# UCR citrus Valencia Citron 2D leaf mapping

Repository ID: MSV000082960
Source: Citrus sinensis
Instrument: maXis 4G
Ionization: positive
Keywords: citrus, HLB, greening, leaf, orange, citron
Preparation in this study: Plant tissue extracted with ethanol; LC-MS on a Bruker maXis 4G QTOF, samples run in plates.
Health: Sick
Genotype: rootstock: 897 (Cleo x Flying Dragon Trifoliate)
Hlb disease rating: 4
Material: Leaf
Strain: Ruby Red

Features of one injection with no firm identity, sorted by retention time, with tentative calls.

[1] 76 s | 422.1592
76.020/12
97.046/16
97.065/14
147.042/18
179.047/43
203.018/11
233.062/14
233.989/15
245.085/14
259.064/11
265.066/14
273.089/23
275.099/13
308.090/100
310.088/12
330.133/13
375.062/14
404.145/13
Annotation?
Ion C16H28N3O8S+, likely [M+H]+ of C16H27N3O8S; structure open. Likely class: Carboxylic acids and derivatives. A better scan would help confirm this.
Peak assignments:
  97.065 C6H9O+
  203.018 C7H7O7+
  245.085 C11H17O4S+
  259.064 C11H15O5S+
  308.090 C10H18N3O6S+
  310.088 C15H18O5S+•
  330.133 C10H24N3O7S+ (C6H4O lost)

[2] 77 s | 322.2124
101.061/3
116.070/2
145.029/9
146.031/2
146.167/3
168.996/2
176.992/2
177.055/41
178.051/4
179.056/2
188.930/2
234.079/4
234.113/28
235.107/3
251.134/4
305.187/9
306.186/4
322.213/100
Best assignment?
Ion C17H28N3O3+, likely [M+H]+ of C17H27N3O3; structure open. A better scan would help confirm this.
Peak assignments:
  116.070 C5H10NO2+
  145.029 C9H5O2+
  177.055 C10H9O3+
  178.051 C9H8NO3+
  234.113 C13H16NO3+ (C4H12N2 lost)
  305.187 C17H25N2O3+ (NH3 lost)
  322.213 precursor
Chance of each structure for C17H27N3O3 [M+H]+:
  COc1cc(C=CC(=O)NCCCCNCCCN)ccc1O (17%)
  COc1cc(C=CC(=O)NCCCNCCCCN)ccc1O (in silico) (10%)
  not listed (73%)

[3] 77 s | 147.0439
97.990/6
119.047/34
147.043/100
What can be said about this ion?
Tentative composition C9H7O2+. A better scan would help confirm this.

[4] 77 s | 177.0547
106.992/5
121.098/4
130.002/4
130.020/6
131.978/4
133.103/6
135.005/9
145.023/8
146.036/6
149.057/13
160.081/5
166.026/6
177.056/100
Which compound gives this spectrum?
Tentative composition C10H9O3+.

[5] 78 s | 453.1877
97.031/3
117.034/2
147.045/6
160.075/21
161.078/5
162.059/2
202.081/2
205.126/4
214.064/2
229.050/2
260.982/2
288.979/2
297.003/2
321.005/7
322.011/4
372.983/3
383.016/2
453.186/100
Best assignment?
Composition C21H29N2O9+; not identified further. A better scan would help confirm this.

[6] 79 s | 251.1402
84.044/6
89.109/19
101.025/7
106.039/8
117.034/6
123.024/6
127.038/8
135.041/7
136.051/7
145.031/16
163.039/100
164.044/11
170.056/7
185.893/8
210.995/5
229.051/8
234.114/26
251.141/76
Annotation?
Precursor loses NH3 to 234.114. Low-mass fragments fit 84.044 C4H6NO+. Formula: undetermined. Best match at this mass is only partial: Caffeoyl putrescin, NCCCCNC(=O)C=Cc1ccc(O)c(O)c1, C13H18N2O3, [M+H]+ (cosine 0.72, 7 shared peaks).

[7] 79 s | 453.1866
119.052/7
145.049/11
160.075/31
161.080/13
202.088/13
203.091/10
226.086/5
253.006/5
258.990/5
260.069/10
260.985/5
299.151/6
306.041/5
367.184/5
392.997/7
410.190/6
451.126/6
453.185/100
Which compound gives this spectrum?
Composition C21H29N2O9+; not identified further. A better scan would help confirm this.

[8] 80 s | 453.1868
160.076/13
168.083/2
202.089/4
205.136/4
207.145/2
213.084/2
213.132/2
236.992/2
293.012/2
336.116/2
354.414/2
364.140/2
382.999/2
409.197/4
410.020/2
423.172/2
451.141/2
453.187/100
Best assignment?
Composition C21H29N2O9+; not identified further. A better scan would help confirm this.

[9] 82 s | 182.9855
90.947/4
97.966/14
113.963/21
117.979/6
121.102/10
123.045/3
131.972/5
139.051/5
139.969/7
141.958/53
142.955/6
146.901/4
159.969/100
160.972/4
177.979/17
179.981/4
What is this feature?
Reads as inorganic or metal-containing ion.

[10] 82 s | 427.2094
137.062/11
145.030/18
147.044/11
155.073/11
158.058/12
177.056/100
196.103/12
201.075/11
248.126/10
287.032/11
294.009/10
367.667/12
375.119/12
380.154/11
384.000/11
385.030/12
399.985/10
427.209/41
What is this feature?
Tentative composition C23H32NaO6+.

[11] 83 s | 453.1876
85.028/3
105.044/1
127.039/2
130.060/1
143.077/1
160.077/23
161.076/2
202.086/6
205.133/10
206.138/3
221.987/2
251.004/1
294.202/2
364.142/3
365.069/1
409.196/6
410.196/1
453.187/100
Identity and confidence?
Ion C21H29N2O9+, likely [M+H]+ of C21H28N2O9; structure open. A better scan would help confirm this.
Peak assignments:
  85.028 C4H5O2+
  105.044 C6H5N2+
  127.039 C6H7O3+
  160.077 C10H10NO+
  202.086 C12H12NO2+
  221.987 C5H4NO9+
  364.142 C21H20N2O4+•
  409.196 C20H29N2O7+ (CO2 lost)
  453.187 precursor

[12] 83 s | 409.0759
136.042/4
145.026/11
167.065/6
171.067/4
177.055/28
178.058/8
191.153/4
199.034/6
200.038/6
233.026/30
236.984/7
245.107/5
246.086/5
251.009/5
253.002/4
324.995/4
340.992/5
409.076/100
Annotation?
Tentative composition C16H18NaO11+. A better scan would help confirm this.

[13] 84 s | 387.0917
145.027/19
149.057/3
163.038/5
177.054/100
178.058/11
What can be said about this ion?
[M+H]+ of C16H18O11, probably O-Feruloylgalactaric acid, COc1cc(C=CC(=O)OC(C(=O)O)C(O)C(O)C(O)C(=O)O)ccc1O. Another ion of the same compound would help confirm this.
Peak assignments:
  163.038 C9H7O3+ caffeoyl acylium
  177.054 C10H9O3+ feruloyl acylium

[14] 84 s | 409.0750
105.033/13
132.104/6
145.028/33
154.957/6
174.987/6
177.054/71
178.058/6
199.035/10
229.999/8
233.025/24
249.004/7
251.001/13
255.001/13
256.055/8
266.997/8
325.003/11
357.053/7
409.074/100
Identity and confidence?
[M+Na]+ of C16H18O11, probably O-Feruloylgalactaric acid, COc1cc(C=CC(=O)OC(C(=O)O)C(O)C(O)C(O)C(=O)O)ccc1O. Likely class: Organooxygen compounds. A better scan would help confirm this.
Peak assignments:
  105.033 C7H5O+
  145.028 C9H5O2+
  174.987 C5H3O7+
  177.054 C10H9O3+ feruloyl acylium
  251.001 C5H8NaO10+
  266.997 C5H8NaO11+
  409.074 precursor
Chance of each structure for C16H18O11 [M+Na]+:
  O-Feruloylgalactaric acid, COc1cc(C=CC(=O)OC(C(=O)O)C(O)C(O)C(O)C(=O)O)ccc1O (79%)
  not listed (21%)

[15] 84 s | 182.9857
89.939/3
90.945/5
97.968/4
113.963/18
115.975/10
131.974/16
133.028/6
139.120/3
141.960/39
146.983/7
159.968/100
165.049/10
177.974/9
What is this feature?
Reads as inorganic or metal-containing ion.

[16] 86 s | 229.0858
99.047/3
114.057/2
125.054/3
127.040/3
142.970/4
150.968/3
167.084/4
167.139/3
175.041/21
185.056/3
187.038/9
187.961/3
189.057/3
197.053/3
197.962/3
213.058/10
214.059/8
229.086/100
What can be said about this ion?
Tentative composition C14H13O3+.

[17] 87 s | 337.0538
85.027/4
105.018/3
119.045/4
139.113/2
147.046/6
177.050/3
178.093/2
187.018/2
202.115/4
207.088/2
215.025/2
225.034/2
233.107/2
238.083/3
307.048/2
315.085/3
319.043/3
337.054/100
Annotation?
Precursor loses H2O to 319.043. Formula: undetermined. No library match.

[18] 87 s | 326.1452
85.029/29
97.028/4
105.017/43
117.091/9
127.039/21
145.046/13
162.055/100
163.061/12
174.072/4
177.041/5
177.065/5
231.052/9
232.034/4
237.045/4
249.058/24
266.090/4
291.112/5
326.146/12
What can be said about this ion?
Tentative composition C12H24NO9+. A better scan would help confirm this.
Peak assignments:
  85.029 C4H5O2+
  97.028 C5H5O2+
  117.091 C6H13O2+
  127.039 C6H7O3+
  162.055 C9H8NO2+
  326.146 precursor

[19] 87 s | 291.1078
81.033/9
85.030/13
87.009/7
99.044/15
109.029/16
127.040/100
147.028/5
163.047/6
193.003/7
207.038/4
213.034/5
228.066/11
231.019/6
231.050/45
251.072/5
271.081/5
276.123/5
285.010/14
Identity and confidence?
Composition C12H19O8+; not identified further. A better scan would help confirm this.
Peak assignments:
  81.033 C5H5O+
  87.009 C3H3O3+
  99.044 C5H7O2+
  109.029 C6H5O2+
  127.040 C6H7O3+
  147.028 C5H7O5+
  231.050 C9H11O7+ (C3H8O lost)

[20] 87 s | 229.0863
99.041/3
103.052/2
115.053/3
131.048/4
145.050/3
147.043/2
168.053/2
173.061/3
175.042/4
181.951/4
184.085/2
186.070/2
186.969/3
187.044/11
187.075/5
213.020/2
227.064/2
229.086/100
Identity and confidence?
Composition C14H13O3+; not identified further. A better scan would help confirm this.

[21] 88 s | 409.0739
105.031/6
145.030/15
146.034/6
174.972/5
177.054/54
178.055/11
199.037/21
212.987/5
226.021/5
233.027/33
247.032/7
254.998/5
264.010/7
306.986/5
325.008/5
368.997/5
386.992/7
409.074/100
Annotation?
[M+Na]+ of C16H18O11, probably O-Feruloylgalactaric acid, COc1cc(C=CC(=O)OC(C(=O)O)C(O)C(O)C(O)C(=O)O)ccc1O. Likely class: Organooxygen compounds. A better scan would help confirm this.
Peak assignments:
  105.031 C5H6NaO+
  145.030 C9H5O2+
  174.972 CH3O10+
  177.054 C10H9O3+ feruloyl acylium
  199.037 C10H8NaO3+
  212.987 C4H5O10+
  233.027 C6H10NaO8+
  254.998 C6H7O11+
  409.074 precursor
Chance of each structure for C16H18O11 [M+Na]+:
  O-Feruloylgalactaric acid, COc1cc(C=CC(=O)OC(C(=O)O)C(O)C(O)C(O)C(=O)O)ccc1O (80%)
  not listed (20%)

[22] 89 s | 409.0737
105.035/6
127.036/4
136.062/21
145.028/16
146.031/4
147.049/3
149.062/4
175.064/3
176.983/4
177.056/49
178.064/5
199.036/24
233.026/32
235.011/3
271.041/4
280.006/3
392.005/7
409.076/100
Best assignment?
Composition C16H18NaO11+; not identified further. A better scan would help confirm this.

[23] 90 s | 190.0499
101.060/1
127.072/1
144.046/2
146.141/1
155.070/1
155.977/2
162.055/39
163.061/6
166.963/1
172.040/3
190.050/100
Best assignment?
Tentatively Kynurenic acid, O=C(O)c1cc(=O)c2ccccc2[nH]1 (C10H7NO3, [M+H]+). A better scan would help confirm this.
Peak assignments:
  162.055 C9H8NO2+ (CO lost)
  172.040 C10H6NO2+ (H2O lost)
  190.050 precursor
Chance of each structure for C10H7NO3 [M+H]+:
  Kynurenic acid, O=C(O)c1cc(=O)c2ccccc2[nH]1 (54%)
  8-hydroxy-2-quinolinecarboxylic acid, O=C(O)c1ccc2cccc(O)c2n1 (10%)
  not listed (36%)

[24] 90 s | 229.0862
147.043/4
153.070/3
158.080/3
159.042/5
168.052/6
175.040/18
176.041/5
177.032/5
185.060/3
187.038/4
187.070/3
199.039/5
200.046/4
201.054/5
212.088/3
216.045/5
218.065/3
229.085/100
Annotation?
Composition C14H13O3+; not identified further.

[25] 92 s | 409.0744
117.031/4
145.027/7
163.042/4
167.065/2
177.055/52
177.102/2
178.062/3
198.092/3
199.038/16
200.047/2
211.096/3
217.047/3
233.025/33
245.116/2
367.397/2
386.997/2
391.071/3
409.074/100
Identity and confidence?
[M+Na]+ of C16H18O11, probably O-Feruloylgalactaric acid, COc1cc(C=CC(=O)OC(C(=O)O)C(O)C(O)C(O)C(=O)O)ccc1O. Likely class: Organooxygen compounds. A better scan would help confirm this.
Peak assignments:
  117.031 C6H6NaO+
  145.027 C7H6NaO2+
  177.055 C10H9O3+ feruloyl acylium
  199.038 C10H8NaO3+
  217.047 C10H10NaO4+
  409.074 precursor
Chance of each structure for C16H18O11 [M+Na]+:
  O-Feruloylgalactaric acid, COc1cc(C=CC(=O)OC(C(=O)O)C(O)C(O)C(O)C(=O)O)ccc1O (80%)
  not listed (20%)
